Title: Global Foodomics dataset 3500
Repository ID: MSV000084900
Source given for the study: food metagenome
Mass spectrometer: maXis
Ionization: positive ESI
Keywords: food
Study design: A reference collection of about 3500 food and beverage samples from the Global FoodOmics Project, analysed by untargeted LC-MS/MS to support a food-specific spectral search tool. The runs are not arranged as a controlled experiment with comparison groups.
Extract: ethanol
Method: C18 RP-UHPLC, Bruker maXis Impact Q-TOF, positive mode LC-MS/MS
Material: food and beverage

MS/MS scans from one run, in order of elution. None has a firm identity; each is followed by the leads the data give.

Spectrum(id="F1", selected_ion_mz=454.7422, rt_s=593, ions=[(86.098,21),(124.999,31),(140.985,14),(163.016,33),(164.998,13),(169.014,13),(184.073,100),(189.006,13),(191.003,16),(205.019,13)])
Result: No confident match or formula.

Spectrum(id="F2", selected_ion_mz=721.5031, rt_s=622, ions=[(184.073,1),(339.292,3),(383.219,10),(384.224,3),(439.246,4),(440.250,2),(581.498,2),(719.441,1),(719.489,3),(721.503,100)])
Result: Best ion formula, uncertain: C40H74KO8+. Another ion of the same compound would help confirm this.

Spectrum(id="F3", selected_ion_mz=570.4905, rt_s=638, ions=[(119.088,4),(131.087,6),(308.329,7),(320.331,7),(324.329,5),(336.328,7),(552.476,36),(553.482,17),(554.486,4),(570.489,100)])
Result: Not annotated.
